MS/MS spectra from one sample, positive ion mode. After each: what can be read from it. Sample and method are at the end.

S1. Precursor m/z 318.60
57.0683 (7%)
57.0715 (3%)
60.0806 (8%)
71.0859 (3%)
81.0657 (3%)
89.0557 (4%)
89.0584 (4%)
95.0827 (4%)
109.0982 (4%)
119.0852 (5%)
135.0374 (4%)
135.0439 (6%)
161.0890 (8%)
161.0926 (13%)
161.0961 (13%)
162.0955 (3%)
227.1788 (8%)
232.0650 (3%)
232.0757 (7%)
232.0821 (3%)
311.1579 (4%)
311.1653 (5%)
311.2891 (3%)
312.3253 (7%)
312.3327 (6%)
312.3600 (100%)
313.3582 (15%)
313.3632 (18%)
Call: By mass alone: 60.0806 C3H10N+. No confident formula. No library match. Elutes at 1347 s.

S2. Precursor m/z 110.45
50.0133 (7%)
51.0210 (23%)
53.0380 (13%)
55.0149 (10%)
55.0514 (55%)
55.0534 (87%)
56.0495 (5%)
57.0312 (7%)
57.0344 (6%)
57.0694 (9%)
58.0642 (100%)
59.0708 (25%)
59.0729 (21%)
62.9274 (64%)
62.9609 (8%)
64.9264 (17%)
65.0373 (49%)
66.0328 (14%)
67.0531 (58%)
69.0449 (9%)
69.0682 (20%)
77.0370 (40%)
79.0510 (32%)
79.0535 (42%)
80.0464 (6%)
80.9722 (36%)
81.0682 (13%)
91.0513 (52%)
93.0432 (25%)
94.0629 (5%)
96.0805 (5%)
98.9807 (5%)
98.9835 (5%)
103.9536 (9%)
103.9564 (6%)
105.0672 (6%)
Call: No confident formula. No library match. Elutes at 1348 s.

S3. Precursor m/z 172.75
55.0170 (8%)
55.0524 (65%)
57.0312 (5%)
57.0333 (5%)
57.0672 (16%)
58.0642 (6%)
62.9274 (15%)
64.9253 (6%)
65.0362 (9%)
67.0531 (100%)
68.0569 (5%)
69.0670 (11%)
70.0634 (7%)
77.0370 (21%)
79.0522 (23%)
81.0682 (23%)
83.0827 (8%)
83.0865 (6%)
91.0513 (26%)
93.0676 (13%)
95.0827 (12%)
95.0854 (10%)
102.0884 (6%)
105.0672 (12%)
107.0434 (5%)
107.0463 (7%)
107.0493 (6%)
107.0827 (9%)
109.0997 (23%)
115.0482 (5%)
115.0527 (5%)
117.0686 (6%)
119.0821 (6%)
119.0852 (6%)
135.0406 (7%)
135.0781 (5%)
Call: No confident formula. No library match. Elutes at 1348 s.

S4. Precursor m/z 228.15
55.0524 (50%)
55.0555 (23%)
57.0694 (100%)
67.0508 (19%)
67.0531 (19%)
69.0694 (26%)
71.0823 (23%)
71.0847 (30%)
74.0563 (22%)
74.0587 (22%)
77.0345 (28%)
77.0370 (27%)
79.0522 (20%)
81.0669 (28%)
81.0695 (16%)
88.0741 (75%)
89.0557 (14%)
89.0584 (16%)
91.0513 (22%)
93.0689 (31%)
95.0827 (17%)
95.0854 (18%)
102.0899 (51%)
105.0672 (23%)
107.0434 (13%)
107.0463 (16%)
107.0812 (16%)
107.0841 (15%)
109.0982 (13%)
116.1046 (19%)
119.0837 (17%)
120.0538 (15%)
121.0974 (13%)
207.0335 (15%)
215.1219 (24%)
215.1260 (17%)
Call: By mass alone: 121.0974 C4H13N2O2+, 107.0812 C3H11N2O2+, 95.0854 C7H11+, 81.0695 C6H9+. No confident formula. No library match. Elutes at 1348 s.

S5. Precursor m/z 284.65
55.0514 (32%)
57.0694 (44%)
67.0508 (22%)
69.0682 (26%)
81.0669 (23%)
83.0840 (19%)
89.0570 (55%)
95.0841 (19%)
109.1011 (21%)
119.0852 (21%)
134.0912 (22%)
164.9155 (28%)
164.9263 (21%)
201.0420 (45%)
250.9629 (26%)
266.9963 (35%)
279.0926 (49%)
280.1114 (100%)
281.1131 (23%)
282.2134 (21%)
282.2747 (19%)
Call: No confident formula. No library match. Elutes at 1348 s.

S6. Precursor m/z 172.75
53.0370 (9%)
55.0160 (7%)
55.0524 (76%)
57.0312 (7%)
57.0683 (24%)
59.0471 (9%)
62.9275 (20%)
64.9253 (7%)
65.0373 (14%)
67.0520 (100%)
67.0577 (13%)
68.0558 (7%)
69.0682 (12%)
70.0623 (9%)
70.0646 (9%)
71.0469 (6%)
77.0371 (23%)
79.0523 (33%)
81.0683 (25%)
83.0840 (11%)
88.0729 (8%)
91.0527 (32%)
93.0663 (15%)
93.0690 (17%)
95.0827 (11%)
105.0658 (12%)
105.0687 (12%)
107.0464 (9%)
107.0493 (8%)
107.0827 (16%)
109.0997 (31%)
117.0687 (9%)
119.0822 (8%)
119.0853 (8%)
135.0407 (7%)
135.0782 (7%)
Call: No confident formula. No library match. Elutes at 1348 s.

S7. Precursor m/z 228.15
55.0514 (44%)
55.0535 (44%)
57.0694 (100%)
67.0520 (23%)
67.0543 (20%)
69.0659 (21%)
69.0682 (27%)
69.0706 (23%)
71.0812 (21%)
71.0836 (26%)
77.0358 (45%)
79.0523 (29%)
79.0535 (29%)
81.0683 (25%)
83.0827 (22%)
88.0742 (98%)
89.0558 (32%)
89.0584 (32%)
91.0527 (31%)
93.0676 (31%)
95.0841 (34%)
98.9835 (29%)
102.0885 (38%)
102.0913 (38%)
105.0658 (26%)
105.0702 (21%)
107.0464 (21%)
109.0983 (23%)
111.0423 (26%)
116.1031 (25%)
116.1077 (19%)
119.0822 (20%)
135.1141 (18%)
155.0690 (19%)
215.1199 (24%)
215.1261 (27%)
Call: By mass alone: 105.0702 C8H9+, 67.0543 C5H7+. No confident formula. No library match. Elutes at 1349 s.

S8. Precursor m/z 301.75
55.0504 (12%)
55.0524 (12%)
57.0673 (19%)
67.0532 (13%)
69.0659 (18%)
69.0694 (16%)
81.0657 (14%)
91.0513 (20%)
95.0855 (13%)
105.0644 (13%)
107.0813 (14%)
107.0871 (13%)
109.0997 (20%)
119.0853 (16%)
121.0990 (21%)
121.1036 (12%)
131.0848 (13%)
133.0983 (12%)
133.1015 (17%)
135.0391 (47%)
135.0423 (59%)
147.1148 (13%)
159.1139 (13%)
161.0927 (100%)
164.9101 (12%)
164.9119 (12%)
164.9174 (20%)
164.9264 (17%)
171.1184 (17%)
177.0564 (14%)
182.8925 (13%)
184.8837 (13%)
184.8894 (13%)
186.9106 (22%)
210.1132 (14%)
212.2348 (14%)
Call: By mass alone: 95.0855 C7H11+. No confident formula. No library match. Elutes at 1349 s.

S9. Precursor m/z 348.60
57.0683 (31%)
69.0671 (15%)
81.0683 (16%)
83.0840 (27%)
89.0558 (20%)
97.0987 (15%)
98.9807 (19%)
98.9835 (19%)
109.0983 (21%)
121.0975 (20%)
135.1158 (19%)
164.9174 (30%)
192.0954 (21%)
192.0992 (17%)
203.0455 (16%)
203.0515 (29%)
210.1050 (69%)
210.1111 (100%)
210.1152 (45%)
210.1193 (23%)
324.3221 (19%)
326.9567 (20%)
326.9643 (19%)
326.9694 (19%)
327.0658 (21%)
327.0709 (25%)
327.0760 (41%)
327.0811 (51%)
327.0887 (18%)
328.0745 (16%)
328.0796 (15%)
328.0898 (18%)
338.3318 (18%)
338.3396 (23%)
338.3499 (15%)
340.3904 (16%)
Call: By mass alone: 121.0975 C4H13N2O2+. No confident formula. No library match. Elutes at 1349 s.

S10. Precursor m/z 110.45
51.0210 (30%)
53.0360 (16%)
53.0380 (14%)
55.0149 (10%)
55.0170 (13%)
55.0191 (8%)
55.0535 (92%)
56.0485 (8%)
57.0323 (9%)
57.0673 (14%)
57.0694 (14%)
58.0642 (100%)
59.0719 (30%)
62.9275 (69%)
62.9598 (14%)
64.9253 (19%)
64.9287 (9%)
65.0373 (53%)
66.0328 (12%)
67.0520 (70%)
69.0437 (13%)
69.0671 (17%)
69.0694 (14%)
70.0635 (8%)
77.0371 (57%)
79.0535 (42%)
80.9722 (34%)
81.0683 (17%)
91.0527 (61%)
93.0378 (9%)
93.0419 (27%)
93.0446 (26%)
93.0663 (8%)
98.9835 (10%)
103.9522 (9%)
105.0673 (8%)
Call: No confident formula. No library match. Elutes at 1349 s.

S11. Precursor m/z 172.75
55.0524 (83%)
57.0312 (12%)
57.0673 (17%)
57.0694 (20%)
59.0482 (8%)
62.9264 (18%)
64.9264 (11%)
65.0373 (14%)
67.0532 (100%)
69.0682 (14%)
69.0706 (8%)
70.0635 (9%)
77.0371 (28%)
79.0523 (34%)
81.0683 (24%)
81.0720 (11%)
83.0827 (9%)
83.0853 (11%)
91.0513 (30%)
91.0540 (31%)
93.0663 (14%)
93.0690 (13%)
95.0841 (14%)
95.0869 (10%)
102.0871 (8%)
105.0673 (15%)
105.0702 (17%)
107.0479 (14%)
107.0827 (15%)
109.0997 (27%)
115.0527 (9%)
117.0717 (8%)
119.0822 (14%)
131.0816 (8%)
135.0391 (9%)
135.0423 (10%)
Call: No confident formula. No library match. Elutes at 1349 s.

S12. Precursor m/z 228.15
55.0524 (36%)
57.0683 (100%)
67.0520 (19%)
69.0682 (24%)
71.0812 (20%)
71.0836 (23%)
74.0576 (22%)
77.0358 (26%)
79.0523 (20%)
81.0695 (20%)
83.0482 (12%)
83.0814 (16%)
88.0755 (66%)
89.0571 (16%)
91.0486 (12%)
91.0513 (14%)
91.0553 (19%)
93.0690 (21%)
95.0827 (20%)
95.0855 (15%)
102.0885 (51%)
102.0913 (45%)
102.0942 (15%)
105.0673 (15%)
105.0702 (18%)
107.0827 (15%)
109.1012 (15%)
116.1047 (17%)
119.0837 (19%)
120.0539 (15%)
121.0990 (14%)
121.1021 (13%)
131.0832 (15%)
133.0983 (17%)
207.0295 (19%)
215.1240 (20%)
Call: By mass alone: 109.1012 C8H13+, 105.0702 C8H9+, 95.0855 C7H11+, 81.0695 C6H9+. No confident formula. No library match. Elutes at 1349 s.

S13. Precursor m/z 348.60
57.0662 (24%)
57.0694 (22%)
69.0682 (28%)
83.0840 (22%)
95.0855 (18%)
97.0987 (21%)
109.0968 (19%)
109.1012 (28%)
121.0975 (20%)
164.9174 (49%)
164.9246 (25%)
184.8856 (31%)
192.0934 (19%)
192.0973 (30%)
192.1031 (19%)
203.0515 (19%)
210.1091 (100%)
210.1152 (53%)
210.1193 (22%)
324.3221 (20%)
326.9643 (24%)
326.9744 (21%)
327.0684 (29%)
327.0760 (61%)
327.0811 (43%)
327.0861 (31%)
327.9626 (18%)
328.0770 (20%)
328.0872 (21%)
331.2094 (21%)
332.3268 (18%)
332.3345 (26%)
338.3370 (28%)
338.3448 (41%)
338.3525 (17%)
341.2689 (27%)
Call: By mass alone: 121.0975 C4H13N2O2+, 109.1012 C8H13+, 95.0855 C7H11+. No confident formula. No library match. Elutes at 1349 s.

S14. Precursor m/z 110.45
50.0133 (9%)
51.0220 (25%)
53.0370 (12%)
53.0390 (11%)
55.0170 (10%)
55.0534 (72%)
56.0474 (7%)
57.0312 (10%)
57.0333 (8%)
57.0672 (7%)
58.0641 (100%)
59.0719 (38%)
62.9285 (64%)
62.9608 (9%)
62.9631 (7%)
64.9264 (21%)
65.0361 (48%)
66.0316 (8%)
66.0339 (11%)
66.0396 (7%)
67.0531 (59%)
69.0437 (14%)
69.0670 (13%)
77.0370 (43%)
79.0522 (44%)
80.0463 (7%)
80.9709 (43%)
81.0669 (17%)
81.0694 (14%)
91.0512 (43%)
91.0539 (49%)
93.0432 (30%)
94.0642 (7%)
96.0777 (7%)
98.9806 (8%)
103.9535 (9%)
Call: No confident formula. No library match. Elutes at 1350 s.

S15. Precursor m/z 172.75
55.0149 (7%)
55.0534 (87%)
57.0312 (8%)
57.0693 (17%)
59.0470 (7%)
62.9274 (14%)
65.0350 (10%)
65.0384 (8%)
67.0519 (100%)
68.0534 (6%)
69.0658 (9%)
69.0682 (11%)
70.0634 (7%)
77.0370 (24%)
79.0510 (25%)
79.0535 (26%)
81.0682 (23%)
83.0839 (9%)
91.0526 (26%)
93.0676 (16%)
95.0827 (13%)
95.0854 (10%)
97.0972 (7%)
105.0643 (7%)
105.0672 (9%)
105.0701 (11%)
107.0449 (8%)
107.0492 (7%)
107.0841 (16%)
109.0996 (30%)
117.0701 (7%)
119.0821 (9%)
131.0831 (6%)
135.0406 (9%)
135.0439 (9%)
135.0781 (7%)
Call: No confident formula. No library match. Elutes at 1350 s.

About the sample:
Organism listed for the study: Water
Material: river water passive sampler extract
Method: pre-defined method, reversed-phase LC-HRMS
